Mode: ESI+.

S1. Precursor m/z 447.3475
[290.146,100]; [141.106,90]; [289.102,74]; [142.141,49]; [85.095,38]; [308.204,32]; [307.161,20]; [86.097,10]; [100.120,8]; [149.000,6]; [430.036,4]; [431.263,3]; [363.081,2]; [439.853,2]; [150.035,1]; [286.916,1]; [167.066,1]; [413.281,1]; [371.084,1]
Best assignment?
Ion formula probably C28H47O4+. A better scan would help confirm this. Much of the strong signal is not assigned to this ion. RT 33.7 min.

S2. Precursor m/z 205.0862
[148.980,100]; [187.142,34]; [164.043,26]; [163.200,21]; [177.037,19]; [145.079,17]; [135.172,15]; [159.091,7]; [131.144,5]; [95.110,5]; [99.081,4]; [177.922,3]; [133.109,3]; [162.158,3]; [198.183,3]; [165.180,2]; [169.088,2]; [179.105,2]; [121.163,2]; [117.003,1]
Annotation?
Ion formula probably C12H13O3+. A better scan would help confirm this. Much of the strong signal is not assigned to this ion. RT 33.8 min.

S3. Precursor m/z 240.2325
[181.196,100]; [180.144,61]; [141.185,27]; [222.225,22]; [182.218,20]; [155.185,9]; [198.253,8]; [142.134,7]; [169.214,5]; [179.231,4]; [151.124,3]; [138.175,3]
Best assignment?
Ion formula probably C15H30NO+. RT 33.8 min.

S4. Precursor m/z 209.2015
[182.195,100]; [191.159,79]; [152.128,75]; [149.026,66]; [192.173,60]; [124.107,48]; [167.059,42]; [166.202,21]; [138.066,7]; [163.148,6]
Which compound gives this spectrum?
Reads as siloxane background ion. A better scan would help confirm this. Confidence 0.93. RT 33.9 min.

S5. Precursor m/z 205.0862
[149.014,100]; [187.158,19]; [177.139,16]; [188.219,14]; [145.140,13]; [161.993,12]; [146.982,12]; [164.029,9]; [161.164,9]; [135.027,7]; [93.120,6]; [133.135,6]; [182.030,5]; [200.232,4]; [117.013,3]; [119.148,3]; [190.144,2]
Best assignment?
Ion formula probably C12H13O3+. A better scan would help confirm this. Much of the strong signal is not assigned to this ion. RT 34.0 min.

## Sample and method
Instrument: LTQ Velos ETD
Study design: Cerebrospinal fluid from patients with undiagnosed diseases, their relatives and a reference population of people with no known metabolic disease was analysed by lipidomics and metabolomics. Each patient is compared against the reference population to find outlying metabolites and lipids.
Run type: pooled QC
Method: LC-MS/MS lipidomics, positive mode
Dataset: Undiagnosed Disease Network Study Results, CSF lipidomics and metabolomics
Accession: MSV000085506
